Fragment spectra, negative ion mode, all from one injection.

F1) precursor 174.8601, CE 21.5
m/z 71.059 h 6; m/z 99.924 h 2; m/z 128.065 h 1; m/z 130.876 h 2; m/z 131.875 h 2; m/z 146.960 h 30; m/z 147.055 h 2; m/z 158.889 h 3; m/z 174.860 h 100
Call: Reads as inorganic or metal-containing ion. A better scan would help confirm this. Estimated probability 0.78. The spectrum may be mixed. Eluted at 29.2 min.

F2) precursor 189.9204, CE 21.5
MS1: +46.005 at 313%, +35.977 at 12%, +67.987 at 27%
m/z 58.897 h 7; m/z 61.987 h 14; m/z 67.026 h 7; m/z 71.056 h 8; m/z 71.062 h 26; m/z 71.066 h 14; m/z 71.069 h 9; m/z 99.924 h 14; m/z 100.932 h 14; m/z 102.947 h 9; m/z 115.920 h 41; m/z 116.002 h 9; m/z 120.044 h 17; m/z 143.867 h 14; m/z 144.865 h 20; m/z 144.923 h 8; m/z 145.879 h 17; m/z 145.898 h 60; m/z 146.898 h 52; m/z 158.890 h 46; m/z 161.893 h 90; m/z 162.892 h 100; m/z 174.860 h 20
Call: Reads as inorganic or metal-containing ion. Estimated probability 0.80. Eluted at 29.2 min.

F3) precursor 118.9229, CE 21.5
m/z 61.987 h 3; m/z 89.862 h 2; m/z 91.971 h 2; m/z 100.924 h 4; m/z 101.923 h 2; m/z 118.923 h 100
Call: Reads as inorganic or metal-containing ion. Estimated probability 0.65. Eluted at 29.2 min.

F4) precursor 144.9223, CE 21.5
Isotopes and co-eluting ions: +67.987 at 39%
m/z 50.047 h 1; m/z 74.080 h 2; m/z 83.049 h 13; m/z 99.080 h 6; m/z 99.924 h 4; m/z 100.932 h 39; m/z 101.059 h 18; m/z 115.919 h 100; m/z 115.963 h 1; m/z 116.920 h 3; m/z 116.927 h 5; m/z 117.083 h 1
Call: Reads as inorganic or metal-containing ion. Estimated probability 0.80. Eluted at 29.2 min.

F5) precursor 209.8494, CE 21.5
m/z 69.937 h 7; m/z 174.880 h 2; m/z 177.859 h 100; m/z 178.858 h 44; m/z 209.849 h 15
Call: Reads as inorganic or metal-containing ion. Estimated probability 0.80. Eluted at 29.3 min.

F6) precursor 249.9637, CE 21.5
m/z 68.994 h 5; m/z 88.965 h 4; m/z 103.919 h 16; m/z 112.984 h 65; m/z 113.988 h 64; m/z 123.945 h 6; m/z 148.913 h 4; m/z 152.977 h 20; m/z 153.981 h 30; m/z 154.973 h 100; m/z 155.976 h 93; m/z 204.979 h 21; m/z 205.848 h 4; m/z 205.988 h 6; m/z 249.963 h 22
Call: Reads as inorganic or metal-containing ion. Estimated probability 0.80. The spectrum may be mixed. Eluted at 29.3 min.

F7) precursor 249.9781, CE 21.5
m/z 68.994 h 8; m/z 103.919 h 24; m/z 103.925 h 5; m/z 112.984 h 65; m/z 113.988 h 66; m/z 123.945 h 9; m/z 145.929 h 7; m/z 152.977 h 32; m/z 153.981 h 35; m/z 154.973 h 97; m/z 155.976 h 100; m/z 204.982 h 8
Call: Reads as inorganic or metal-containing ion. Estimated probability 0.80. The spectrum may be mixed. Eluted at 29.3 min.

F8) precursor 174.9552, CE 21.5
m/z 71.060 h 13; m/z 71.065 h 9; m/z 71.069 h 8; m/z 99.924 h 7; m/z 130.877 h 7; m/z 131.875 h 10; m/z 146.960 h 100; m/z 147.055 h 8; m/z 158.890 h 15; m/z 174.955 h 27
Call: Reads as inorganic or metal-containing ion. Estimated probability 0.80. The spectrum may be mixed. Eluted at 29.3 min.

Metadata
Source: Solanum lycopersicum
Acquired on: Thermo Q Exactive Plus Orbitrap
Strain: Moneymaker
Treatment: control (no waterlogging)
Extract: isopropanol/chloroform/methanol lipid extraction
Method: C30 reversed phase, negative mode
Material: roots
Sample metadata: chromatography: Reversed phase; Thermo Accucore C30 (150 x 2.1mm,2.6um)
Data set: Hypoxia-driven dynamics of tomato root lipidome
